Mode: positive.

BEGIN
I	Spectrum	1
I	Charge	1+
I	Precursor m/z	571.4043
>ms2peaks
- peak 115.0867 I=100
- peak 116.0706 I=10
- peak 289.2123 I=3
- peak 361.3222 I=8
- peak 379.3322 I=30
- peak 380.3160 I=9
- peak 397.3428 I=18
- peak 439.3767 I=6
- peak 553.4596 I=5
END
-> By mass alone: 116.0706 C5H10NO2+, 115.0867 C5H11N2O+. No confident formula. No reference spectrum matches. tR 5.7 min.

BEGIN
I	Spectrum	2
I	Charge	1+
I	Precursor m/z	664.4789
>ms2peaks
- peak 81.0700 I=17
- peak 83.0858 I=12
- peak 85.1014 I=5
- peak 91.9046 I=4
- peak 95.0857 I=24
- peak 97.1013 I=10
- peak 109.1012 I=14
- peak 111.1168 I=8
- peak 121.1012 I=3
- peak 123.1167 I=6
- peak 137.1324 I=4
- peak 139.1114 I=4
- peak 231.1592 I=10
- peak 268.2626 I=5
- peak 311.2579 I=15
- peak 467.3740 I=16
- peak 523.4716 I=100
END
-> Formula candidates: C38H66NO8+ (score 0.88, explains 94%). The first would be C38H65NO8 as [M+H]+. Assuming C38H66NO8+: main product ions: 523.4716 C33H63O4+, 467.3740 C28H51O5+, 311.2579 C19H35O3+, 268.2626 C17H34NO+, 231.1592 C12H23O4+, 139.1114 C9H15O+, 137.1324 C10H17+, 123.1167 C9H15+, 111.1168 C8H15+, 109.1012 C8H13+, 97.1013 C7H13+, 95.0857 C7H11+, 85.1014 C6H13+, 83.0858 C6H11+, 81.0700 C6H9+. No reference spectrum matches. tR 5.7 min.

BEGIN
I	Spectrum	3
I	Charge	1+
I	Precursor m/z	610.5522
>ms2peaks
- peak 81.0701 I=7 C6H9+
- peak 95.0857 I=9 C7H11+
- peak 97.1013 I=4 C7H13+
- peak 109.1014 I=6 C8H13+
- peak 432.4582 I=19 C30H58N+ loss of C6H14N2O4
- peak 462.4669 I=4
- peak 474.4685 I=14 C32H60NO+ loss of C4H12N2O3
- peak 491.4945 I=18 C32H63N2O+ loss of C4H9NO3
- peak 521.5073 I=6 C33H65N2O2+ loss of C3H7NO2
- peak 532.5184 I=4 C34H66N3O+ loss of C2H6O3
- peak 533.5045 I=43 C34H65N2O2+ loss of C2H7NO2
- peak 550.5324 I=9 C34H68N3O2+ loss of C2H4O2
- peak 592.5417 I=100 C36H70N3O3+ loss of H2O
- peak 610.5523 I=33 C36H72N3O4+ (precursor)
END
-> Ion C36H72N3O4+, likely [M+H]+ of C36H71N3O4; structure open. (p = 0.88). tR 5.8 min.

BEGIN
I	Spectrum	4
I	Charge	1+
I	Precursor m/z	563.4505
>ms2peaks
- peak 79.0544 I=4
- peak 81.0701 I=83 C6H9+
- peak 83.0857 I=46 C6H11+
- peak 85.1012 I=7 C6H13+
- peak 93.0700 I=13 C7H9+
- peak 95.0856 I=100 C7H11+
- peak 97.1012 I=63 C7H13+
- peak 107.0860 I=12 C8H11+
- peak 109.1012 I=63 C8H13+
- peak 111.1169 I=37 C8H15+
- peak 121.1012 I=38 C9H13+
- peak 123.1167 I=40 C9H15+
- peak 125.1322 I=11 C9H17+
- peak 135.1169 I=29 C10H15+
- peak 137.0595 I=4 C8H9O2+
- peak 137.1322 I=19 C10H17+
- peak 139.1482 I=5 C10H19+
- peak 149.1328 I=16 C11H17+
- peak 151.1477 I=11 C11H19+
- peak 163.1482 I=6 C12H19+
- peak 165.1642 I=5 C12H21+
- peak 177.1638 I=5 C13H21+
- peak 179.1799 I=5 C13H23+
- peak 219.2101 I=3
- peak 289.2875 I=4
- peak 309.3148 I=7 C21H41O+
- peak 345.3518 I=41
- peak 363.3626 I=38
- peak 364.3505 I=5
- peak 381.3716 I=19 C25H49O2+ loss of C6H14O6
- peak 382.3597 I=6
- peak 399.3837 I=35 C25H51O3+ loss of C6H12O5
- peak 410.3548 I=5
END
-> Ion C31H63O8+, likely [M+H]+ of C31H62O8; structure open. (p = 0.90). tR 5.8 min.
Ranked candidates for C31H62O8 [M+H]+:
- CC(O)CCCCCCCCCCCCCCCCCCCCC(O)CCOC1OC(CO)C(O)C(O)C1O (in silico) (0.12)
- none of these (0.88)

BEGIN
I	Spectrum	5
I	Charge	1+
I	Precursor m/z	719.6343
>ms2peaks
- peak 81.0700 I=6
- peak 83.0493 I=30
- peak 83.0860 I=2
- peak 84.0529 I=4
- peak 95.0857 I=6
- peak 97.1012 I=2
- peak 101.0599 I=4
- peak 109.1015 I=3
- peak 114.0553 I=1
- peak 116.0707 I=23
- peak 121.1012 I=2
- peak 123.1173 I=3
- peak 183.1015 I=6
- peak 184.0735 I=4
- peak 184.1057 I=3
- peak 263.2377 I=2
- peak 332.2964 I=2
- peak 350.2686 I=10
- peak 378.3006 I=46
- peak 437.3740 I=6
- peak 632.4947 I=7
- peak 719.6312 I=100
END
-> By mass alone: 123.1173 C9H15+, 116.0707 C5H10NO2+, 109.1015 C8H13+, 101.0599 C5H9O2+, 95.0857 C7H11+, 83.0493 C5H7O+, 81.0700 C6H9+. No confident formula. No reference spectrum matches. tR 6.2 min.

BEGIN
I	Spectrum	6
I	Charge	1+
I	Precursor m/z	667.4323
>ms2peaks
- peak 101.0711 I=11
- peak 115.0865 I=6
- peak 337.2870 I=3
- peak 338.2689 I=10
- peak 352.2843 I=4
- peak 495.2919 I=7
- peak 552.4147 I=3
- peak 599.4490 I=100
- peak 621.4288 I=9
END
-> By mass alone: 115.0865 C5H11N2O+, 101.0711 C4H9N2O+. No confident formula. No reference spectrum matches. tR 6.2 min.

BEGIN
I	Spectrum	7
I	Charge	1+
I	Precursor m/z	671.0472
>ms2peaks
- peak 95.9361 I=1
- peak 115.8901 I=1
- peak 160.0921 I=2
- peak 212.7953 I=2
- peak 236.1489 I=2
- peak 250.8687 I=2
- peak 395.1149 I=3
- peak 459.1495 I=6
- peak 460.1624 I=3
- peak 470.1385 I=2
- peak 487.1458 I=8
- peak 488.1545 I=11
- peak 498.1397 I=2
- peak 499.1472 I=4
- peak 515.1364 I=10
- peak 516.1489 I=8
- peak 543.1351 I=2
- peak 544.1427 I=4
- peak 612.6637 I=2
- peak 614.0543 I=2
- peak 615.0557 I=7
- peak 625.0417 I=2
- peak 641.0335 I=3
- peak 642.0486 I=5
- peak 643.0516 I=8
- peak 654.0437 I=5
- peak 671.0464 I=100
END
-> Precursor loses CO to 643.0516, CH2O2 to 625.0417. No confident formula. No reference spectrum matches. tR 6.2 min.

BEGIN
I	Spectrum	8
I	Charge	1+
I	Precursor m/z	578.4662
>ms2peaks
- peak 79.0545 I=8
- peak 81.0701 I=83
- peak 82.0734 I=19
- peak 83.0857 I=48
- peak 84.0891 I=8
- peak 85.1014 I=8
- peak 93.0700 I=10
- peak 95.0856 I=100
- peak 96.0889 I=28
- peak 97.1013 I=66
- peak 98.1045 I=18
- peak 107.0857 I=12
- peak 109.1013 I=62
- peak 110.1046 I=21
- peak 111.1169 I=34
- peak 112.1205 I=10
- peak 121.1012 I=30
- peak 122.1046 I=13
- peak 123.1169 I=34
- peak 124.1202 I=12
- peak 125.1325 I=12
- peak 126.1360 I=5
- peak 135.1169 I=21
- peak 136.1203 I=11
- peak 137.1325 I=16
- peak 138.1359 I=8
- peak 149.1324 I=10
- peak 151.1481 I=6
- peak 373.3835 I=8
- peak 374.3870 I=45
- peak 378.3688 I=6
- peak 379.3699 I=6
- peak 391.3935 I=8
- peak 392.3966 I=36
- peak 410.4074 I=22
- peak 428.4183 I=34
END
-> By mass alone: 151.1481 C11H19+, 149.1324 C11H17+, 137.1325 C10H17+, 135.1169 C10H15+, 125.1325 C9H17+, 123.1169 C9H15+, 121.1012 C9H13+, 111.1169 C8H15+, 109.1013 C8H13+, 107.0857 C8H11+, 97.1013 C7H13+, 95.0856 C7H11+, 93.0700 C7H9+, 85.1014 C6H13+, 83.0857 C6H11+, 81.0701 C6H9+, 79.0545 C6H7+. No confident formula. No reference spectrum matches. tR 6.5 min.

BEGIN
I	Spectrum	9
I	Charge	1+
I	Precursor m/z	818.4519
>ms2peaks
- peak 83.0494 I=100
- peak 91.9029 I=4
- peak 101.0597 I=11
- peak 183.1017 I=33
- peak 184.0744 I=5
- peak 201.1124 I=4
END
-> By mass alone: 101.0597 C5H9O2+, 83.0494 C5H7O+. No confident formula. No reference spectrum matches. tR 6.7 min.

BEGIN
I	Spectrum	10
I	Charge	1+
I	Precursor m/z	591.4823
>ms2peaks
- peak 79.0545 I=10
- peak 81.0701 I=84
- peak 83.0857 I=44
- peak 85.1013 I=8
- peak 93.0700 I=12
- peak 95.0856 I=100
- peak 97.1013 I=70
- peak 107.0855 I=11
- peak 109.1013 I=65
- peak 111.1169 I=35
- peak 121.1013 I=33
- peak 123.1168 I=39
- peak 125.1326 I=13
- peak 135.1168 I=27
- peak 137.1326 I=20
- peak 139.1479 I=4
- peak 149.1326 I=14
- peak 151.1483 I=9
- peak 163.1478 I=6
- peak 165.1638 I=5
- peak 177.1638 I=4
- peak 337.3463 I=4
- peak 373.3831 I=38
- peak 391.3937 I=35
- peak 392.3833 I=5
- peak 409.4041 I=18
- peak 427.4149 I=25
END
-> By mass alone: 163.1478 C12H19+, 151.1483 C11H19+, 149.1326 C11H17+, 137.1326 C10H17+, 135.1168 C10H15+, 125.1326 C9H17+, 123.1168 C9H15+, 121.1013 C9H13+, 111.1169 C8H15+, 109.1013 C8H13+, 107.0855 C8H11+, 97.1013 C7H13+, 95.0856 C7H11+, 93.0700 C7H9+, 85.1013 C6H13+, 83.0857 C6H11+, 81.0701 C6H9+, 79.0545 C6H7+. Formula candidates: C37H67O3S+ (score 0.12, explains 100%). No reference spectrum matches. tR 6.8 min.

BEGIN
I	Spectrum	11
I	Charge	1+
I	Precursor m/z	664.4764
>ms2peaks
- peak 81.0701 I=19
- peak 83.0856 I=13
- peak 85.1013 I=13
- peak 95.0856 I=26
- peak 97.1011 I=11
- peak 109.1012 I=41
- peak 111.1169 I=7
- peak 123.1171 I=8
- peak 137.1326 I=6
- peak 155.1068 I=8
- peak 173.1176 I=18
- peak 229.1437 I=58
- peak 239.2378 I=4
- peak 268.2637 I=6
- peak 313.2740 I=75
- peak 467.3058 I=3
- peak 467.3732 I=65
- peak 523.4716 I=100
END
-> By mass alone: 173.1176 C9H17O3+, 155.1068 C9H15O2+, 137.1326 C10H17+, 123.1171 C9H15+, 111.1169 C8H15+, 109.1012 C8H13+, 97.1011 C7H13+, 95.0856 C7H11+, 85.1013 C6H13+, 83.0856 C6H11+, 81.0701 C6H9+. Formula candidates: C38H66NO8+ (score 0.35, explains 98%). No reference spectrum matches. tR 6.9 min.

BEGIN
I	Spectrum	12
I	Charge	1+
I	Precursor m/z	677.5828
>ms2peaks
- peak 81.0701 I=3
- peak 95.0856 I=4 C7H11+
- peak 115.0867 I=100 C5H11N2O+
- peak 116.0707 I=9 C5H10NO2+
- peak 263.2369 I=3
- peak 349.2856 I=5 C21H37N2O2+
- peak 359.3044 I=5 C23H39N2O+
- peak 377.3166 I=24 C23H41N2O2+
- peak 378.3019 I=7 C23H40NO3+
- peak 395.3272 I=14 C23H43N2O3+
- peak 522.5253 I=10 C34H68NO2+ loss of C7H9NO3
- peak 536.4772 I=4
- peak 589.4062 I=4
- peak 590.4103 I=32
- peak 659.5756 I=5 C41H75N2O4+ loss of H2O
- peak 677.5826 I=29 C41H77N2O5+ (precursor)
END
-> Ion C41H77N2O5+, likely [M+H]+ of C41H76N2O5; structure open. (p = 0.88). tR 7.0 min.
Ranked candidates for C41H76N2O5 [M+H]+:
- CCCCCCCCC=CCCCCCCCC(=O)OC(C=CCCCCCCCC)CCCCCCC(=O)NC(CCCN)C(=O)O (0.06)
- CCCCCCCCC=CCCCCCCCC(=O)OC(CCCCCC=CCCCCCCCC)CC(=O)NC(CCCN)C(=O)O (in silico) (0.05)
- none of these (0.89)

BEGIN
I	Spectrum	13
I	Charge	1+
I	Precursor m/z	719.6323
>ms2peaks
- peak 81.0701 I=5 C6H9+
- peak 83.0858 I=2 C6H11+
- peak 88.0758 I=2 C4H10NO+
- peak 93.0699 I=1
- peak 95.0856 I=6 C7H11+
- peak 97.1013 I=2 C7H13+
- peak 107.0856 I=2
- peak 109.1013 I=3 C8H13+
- peak 116.0707 I=23 C5H10NO2+
- peak 121.1013 I=2 C9H13+
- peak 184.0734 I=3
- peak 263.2370 I=3 C18H31O+
- peak 332.2953 I=2 C22H38NO+
- peak 334.3107 I=1
- peak 350.2692 I=12 C21H36NO3+
- peak 378.3007 I=43 C23H40NO3+
- peak 409.3430 I=2
- peak 437.3738 I=6 C26H49N2O3+
- peak 719.6303 I=100 C44H83N2O5+ (precursor)
END
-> Ion formula probably C44H83N2O5+. (p = 0.52). tR 7.1 min.

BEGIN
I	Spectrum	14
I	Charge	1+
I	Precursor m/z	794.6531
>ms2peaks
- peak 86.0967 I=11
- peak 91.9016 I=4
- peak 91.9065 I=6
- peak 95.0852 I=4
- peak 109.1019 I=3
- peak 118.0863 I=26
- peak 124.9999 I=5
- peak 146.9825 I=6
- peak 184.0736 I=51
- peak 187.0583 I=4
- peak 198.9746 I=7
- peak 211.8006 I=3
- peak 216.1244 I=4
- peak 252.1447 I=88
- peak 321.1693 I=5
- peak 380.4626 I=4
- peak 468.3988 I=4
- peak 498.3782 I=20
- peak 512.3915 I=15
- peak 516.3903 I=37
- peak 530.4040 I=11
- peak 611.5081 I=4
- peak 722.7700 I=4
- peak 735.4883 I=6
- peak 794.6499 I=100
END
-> By mass alone: 118.0863 C5H12NO2+, 95.0852 C7H11+, 86.0967 C5H12N+. No confident formula. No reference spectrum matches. tR 7.2 min.

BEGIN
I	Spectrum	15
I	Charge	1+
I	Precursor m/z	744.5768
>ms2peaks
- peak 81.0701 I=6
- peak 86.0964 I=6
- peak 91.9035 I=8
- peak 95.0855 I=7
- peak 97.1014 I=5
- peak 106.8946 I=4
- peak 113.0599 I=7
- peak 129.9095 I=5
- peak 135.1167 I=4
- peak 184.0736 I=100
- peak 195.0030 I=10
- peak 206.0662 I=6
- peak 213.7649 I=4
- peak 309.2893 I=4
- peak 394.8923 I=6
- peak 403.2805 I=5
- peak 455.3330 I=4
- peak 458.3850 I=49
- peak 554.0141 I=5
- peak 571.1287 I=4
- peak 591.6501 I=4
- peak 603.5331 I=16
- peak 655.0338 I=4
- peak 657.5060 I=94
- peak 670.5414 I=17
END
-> By mass alone: 113.0599 C6H9O2+, 97.1014 C7H13+, 95.0855 C7H11+, 86.0964 C5H12N+, 81.0701 C6H9+. No confident formula. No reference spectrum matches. tR 7.3 min.

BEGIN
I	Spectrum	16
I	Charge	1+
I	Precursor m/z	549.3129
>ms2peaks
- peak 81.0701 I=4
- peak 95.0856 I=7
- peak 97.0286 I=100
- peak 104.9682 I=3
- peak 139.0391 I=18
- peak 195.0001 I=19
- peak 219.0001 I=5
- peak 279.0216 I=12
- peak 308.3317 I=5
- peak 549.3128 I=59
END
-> By mass alone: 139.0391 C7H7O3+, 97.0286 C5H5O2+, 95.0856 C7H11+. Formula candidates: C24H45N4O10+ (score 0.09, explains 87%). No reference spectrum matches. tR 7.3 min.

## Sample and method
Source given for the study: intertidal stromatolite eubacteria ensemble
MS platform: Q Exactive
Study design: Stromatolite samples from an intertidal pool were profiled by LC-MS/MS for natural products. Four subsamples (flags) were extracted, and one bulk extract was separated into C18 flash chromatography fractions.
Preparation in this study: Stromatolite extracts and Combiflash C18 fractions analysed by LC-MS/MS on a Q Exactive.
Sample: setting: intertidal pool; material: stromatolite; flag: 10
Project: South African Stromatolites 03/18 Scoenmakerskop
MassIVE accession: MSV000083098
